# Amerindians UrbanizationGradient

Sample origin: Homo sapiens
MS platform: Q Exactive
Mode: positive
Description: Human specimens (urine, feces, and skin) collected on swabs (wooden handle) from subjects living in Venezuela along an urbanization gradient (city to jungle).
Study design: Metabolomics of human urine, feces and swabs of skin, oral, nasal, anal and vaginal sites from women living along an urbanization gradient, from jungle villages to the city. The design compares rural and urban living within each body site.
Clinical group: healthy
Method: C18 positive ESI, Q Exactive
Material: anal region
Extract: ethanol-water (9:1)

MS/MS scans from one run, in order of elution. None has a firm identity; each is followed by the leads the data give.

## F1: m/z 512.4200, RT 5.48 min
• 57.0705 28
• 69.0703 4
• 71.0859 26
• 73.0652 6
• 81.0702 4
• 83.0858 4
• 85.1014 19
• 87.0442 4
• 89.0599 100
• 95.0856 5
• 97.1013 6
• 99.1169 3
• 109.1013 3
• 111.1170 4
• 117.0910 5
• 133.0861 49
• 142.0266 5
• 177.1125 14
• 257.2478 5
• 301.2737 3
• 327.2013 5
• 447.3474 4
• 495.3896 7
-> Assigned ions: 89.0599 C4H9O2+, 85.1014 C6H13+, 71.0859 C5H11+, 57.0705 C4H9+. [M+NH4]+ of C26H54O8; a weak lead is Dodecylheptaglycol, CCCCCCCCCCCCOCCOCCOCCOCCOCCOCCOCCO or something close to it. Class: Organooxygen compounds. Estimated probability 0.52.
Ranked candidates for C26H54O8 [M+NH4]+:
- Dodecylheptaglycol, CCCCCCCCCCCCOCCOCCOCCOCCOCCOCCOCCO: 52%
- other: 48%

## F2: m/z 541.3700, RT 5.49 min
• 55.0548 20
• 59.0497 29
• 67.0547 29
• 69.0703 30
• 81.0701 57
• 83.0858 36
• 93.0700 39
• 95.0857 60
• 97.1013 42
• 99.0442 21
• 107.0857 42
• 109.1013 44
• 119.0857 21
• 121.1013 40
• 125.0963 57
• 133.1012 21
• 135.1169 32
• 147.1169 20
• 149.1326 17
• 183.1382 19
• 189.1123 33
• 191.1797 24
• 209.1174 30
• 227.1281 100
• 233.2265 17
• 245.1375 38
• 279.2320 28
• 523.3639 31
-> Main product ions: 227.1281 C12H19O4+, 109.1013 C8H13+, 107.0857 C8H11+, 97.1013 C7H13+, 95.0857 C7H11+, 81.0701 C6H9+. Best ion formula, uncertain: C30H53O8+. Estimated probability 0.56.

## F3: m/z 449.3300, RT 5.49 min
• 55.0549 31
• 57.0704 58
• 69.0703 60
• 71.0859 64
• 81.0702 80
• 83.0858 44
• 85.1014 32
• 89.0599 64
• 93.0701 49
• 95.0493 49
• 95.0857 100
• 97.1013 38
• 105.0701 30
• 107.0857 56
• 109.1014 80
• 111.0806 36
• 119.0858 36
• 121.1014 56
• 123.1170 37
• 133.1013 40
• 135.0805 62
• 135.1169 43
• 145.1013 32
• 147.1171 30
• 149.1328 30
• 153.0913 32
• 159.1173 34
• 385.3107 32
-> Small ions: 109.1014 C8H13+, 107.0857 C8H11+, 95.0857 C7H11+, 89.0599 C4H9O2+, 81.0702 C6H9+, 71.0859 C5H11+, 69.0703 C5H9+, 57.0704 C4H9+. Tentative formulas, best first: C24H49O5S+, score 0.45. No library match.

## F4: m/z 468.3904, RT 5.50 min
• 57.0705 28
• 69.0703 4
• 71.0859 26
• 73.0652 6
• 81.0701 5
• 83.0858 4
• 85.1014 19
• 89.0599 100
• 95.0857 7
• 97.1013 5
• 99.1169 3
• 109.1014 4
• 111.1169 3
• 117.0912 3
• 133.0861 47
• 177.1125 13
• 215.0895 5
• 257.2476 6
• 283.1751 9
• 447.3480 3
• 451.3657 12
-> Precursor loses NH3 to 451.3657. Assigned ions: 451.3657 C24H51O7+, 85.1014 C6H13+, 71.0859 C5H11+, 57.0705 C4H9+. [M+NH4]+ of C24H50O7; a weak lead is Hexaethylene glycol monododecyl ether, CCCCCCCCCCCCOCCOCCOCCOCCOCCOCCO or something close to it. Class: Organooxygen compounds. Estimated probability 0.56.
Ranked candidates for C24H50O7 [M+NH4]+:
- Hexaethylene glycol monododecyl ether, CCCCCCCCCCCCOCCOCCOCCOCCOCCOCCO: 56%
- other: 44%

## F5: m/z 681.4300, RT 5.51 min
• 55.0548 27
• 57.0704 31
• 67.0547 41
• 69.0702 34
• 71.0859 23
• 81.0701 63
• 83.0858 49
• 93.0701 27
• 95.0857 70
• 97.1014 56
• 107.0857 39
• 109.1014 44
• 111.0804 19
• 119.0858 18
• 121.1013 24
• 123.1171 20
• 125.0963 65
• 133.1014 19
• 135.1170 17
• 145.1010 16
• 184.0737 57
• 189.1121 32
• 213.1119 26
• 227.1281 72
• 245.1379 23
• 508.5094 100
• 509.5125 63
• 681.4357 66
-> Small ions: 109.1014 C8H13+, 107.0857 C8H11+, 97.1014 C7H13+, 95.0857 C7H11+, 83.0858 C6H11+, 81.0701 C6H9+, 69.0702 C5H9+, 67.0547 C5H7+. No confident formula. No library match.

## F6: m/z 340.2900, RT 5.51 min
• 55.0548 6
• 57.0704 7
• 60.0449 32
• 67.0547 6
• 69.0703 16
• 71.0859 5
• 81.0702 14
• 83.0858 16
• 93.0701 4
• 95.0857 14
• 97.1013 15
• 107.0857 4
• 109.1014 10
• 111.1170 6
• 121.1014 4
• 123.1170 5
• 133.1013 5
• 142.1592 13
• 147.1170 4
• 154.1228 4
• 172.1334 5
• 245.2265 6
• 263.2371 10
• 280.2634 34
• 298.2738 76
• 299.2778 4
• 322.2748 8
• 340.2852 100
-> Small ions: 109.1014 C8H13+, 97.1013 C7H13+, 95.0857 C7H11+, 83.0858 C6H11+, 81.0702 C6H9+, 69.0703 C5H9+, 60.0449 C2H6NO+, 57.0704 C4H9+. No confident formula. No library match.

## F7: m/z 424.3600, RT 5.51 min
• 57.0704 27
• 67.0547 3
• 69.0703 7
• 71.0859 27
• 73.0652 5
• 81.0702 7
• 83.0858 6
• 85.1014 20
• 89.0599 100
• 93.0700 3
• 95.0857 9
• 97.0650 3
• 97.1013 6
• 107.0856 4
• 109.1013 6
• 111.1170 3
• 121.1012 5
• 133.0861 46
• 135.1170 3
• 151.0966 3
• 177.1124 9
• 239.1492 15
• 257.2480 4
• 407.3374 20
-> Assigned ions: 71.0859 C5H11+, 57.0704 C4H9+. [M+NH4]+ of C22H46O6; a weak lead is Laureth-5, CCCCCCCCCCCCOCCOCCOCCOCCOCCO or something close to it. Class: Organooxygen compounds. Estimated probability 0.68.
Ranked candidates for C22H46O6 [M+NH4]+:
- Laureth-5, CCCCCCCCCCCCOCCOCCOCCOCCOCCO: 68%
- CCCCCC(C)CCCCCOCCOCCOCCOCCOCCO: 7%
- CCCCCCCCC(C)CCOCCOCCOCCOCCOCCO: 6%
- CCCCCCC(C)CCCCOCCOCCOCCOCCOCCO: 3%
- other: 16%

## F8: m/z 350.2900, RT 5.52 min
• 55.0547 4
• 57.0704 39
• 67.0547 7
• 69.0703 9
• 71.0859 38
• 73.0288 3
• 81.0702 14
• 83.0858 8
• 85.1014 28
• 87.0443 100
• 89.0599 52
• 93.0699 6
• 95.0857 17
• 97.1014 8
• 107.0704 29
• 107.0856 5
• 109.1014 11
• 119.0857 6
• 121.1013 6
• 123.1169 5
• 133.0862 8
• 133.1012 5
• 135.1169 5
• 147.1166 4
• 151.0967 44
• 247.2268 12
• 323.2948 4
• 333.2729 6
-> Assigned ions: 151.0967 C6H15O4+, 87.0443 C4H7O2+. Likely formula C18H36O5 ([M+NH4]+, ion C18H40NO5+). Estimated probability 0.81.
Ranked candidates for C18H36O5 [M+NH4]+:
- 4-[2-(2-decoxyethoxy)ethoxy]butanoic acid, CCCCCCCCCCOCCOCCOCCCC(=O)O: 20%
- other: 80%

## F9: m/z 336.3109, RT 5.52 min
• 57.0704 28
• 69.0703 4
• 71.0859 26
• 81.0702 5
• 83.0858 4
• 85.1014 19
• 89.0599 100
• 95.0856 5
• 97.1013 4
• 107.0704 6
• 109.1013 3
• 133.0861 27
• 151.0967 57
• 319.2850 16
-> Precursor loses NH3 to 319.2850. Main product ions: 151.0967 C6H15O4+, 71.0859 C5H11+, 57.0704 C4H9+. Likely Triethylene Glycol Monododecyl Ether, CCCCCCCCCCCCOCCOCCOCCO or a close isomer (C18H38O4, [M+NH4]+). Class: Organooxygen compounds. Estimated probability 0.79.
Ranked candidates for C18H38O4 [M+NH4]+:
- Triethylene Glycol Monododecyl Ether, CCCCCCCCCCCCOCCOCCOCCO: 79%
- 2-[2-[2-(10-methylundecoxy)ethoxy]ethoxy]ethanol, CC(C)CCCCCCCCCOCCOCCOCCO: 3%
- other: 18%

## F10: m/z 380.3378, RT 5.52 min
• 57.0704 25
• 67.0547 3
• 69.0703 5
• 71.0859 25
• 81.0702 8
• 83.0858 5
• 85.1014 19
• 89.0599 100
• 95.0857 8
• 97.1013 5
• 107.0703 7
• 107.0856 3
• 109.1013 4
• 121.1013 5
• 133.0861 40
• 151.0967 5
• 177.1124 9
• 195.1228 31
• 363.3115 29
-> Precursor loses NH3 to 363.3115. Likely 3,6,9,12-Tetraoxatetracosan-1-ol, CCCCCCCCCCCCOCCOCCOCCOCCO or a close isomer (C20H42O5, [M+NH4]+). Class: Organooxygen compounds. Estimated probability 0.78.
Ranked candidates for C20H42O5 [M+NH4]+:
- 3,6,9,12-Tetraoxatetracosan-1-ol, CCCCCCCCCCCCOCCOCCOCCOCCO: 78%
- 2-[2-[2-[2-(5-methylundecoxy)ethoxy]ethoxy]ethoxy]ethanol, CCCCCCC(C)CCCCOCCOCCOCCOCCO: 5%
- other: 17%

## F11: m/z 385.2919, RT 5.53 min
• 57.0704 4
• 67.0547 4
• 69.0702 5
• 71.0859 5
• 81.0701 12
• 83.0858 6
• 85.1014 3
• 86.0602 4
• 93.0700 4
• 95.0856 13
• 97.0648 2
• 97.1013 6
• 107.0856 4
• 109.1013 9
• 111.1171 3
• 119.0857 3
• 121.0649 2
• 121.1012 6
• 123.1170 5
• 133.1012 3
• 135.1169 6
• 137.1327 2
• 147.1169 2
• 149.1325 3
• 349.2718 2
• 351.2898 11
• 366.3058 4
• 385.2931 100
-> Precursor loses 2 H2O to 349.2718. [M+Na]+ of C20H42O5; a weak lead is 3,6,9,12-Tetraoxatetracosan-1-ol, CCCCCCCCCCCCOCCOCCOCCOCCO or something close to it. Class: Organooxygen compounds. This ion alone may not settle the call. Estimated probability 0.59.

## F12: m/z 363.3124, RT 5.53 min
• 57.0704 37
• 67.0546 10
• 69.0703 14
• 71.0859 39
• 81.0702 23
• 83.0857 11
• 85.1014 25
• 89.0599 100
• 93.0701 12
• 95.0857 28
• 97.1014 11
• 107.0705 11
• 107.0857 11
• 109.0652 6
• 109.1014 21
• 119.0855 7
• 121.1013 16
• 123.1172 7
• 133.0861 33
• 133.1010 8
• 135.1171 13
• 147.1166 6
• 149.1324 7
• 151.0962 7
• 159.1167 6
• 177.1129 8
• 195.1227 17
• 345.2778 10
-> Fragment formulas: 71.0859 C5H11+, 57.0704 C4H9+. [M+H]+ of C20H42O5; a weak lead is 3,6,9,12-Tetraoxatetracosan-1-ol, CCCCCCCCCCCCOCCOCCOCCOCCO or something close to it. Class: Organooxygen compounds. Estimated probability 0.63.
Ranked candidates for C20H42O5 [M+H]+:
- 3,6,9,12-Tetraoxatetracosan-1-ol, CCCCCCCCCCCCOCCOCCOCCOCCO: 63%
- 2-[2-[2-[2-(3-methylundecoxy)ethoxy]ethoxy]ethoxy]ethanol, CCCCCCCCC(C)CCOCCOCCOCCOCCO: 4%
- 2-[2-[2-[2-(5-methylundecoxy)ethoxy]ethoxy]ethoxy]ethanol, CCCCCCC(C)CCCCOCCOCCOCCOCCO: 3%
- other: 30%

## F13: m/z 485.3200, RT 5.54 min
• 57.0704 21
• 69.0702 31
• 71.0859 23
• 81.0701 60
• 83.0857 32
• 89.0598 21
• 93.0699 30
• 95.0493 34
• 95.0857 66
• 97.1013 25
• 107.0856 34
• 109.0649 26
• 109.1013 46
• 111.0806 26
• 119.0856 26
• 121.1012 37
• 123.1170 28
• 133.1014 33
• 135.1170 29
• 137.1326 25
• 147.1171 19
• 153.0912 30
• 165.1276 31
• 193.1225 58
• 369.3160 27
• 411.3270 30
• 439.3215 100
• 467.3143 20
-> Small ions: 135.1170 C10H15+, 109.1013 C8H13+, 107.0856 C8H11+, 95.0857 C7H11+, 93.0699 C7H9+, 83.0857 C6H11+, 81.0701 C6H9+, 69.0702 C5H9+. No confident formula. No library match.

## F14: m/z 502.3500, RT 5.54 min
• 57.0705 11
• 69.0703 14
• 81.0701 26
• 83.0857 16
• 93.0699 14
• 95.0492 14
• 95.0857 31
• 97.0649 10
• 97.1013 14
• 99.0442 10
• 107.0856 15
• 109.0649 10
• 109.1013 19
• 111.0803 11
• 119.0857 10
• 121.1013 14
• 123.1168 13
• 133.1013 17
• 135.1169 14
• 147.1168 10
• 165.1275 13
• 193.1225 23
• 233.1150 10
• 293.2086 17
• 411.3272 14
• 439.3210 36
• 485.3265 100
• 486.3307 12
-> Best ion formula, uncertain: C30H48NO5+. This ion alone may not settle the call. Estimated probability 0.64.

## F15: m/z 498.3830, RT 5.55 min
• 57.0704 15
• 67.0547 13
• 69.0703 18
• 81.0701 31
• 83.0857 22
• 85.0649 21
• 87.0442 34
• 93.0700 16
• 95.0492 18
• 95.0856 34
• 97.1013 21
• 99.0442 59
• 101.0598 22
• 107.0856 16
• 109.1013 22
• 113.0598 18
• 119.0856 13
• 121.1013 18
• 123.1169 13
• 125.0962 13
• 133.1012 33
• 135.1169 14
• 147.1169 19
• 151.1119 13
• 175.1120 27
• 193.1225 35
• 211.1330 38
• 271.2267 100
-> Small ions: 147.1169 C11H15+, 109.1013 C8H13+, 97.1013 C7H13+, 95.0856 C7H11+, 87.0442 C4H7O2+, 83.0857 C6H11+, 81.0701 C6H9+, 69.0703 C5H9+. No confident formula. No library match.

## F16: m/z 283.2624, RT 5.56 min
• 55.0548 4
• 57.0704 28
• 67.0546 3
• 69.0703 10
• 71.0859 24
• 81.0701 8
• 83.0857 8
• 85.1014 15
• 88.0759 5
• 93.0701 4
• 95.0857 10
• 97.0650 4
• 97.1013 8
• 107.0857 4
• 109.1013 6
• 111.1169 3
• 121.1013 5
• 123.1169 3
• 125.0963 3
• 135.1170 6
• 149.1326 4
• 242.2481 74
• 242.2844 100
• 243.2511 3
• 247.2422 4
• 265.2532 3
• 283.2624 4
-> Assigned ions: 95.0857 C7H11+, 85.1014 C6H13+, 83.0857 C6H11+, 71.0859 C5H11+, 69.0703 C5H9+, 57.0704 C4H9+. Best ion formula, uncertain: C18H35O2+. Some main peaks are unassigned, so the spectrum may be mixed.

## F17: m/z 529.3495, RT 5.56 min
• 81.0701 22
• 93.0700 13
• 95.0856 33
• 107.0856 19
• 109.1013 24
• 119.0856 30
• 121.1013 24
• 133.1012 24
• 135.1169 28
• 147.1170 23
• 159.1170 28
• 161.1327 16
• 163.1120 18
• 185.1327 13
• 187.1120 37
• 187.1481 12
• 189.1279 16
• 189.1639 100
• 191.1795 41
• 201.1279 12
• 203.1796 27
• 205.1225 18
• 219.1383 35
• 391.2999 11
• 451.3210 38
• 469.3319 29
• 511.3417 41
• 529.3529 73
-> Precursor loses H2O to 511.3417. Likely formula C30H50O6 ([M+Na]+, ion C30H50NaO6+). This scan alone may not settle the call. Estimated probability 0.75.

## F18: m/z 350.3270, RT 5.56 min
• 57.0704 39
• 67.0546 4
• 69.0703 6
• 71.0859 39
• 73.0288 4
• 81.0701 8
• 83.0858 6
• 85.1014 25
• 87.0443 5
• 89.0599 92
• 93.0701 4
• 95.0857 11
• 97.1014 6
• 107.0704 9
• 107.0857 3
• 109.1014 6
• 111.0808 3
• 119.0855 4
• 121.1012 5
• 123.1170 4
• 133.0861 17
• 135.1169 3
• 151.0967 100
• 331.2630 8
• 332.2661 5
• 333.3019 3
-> Main product ions: 151.0967 C6H15O4+, 85.1014 C6H13+, 71.0859 C5H11+, 57.0704 C4H9+. [M+NH4]+ of C19H40O4; a weak lead is 2-[2-(2-tridecoxyethoxy)ethoxy]ethanol, CCCCCCCCCCCCCOCCOCCOCCO or something close to it. Class: Organooxygen compounds. Estimated probability 0.56.
Ranked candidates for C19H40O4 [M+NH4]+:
- 2-[2-(2-tridecoxyethoxy)ethoxy]ethanol, CCCCCCCCCCCCCOCCOCCOCCO: 56%
- 2-[2-[2-(11-methyldodecoxy)ethoxy]ethoxy]ethanol, CC(C)CCCCCCCCCCOCCOCCOCCO: 7%
- other: 37%

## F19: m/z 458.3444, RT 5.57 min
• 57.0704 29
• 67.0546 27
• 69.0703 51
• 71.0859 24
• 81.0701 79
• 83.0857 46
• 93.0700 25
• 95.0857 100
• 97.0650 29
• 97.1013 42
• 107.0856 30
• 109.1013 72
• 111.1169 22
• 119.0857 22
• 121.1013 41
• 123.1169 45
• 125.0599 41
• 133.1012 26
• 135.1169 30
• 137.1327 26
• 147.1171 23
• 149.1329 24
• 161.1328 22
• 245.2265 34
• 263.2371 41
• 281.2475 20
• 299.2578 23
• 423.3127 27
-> Peaks explained: 95.0857 C7H11+, 81.0701 C6H9+. Likely formula C25H44O6 ([M+NH4]+, ion C25H48NO6+). Estimated probability 0.80.
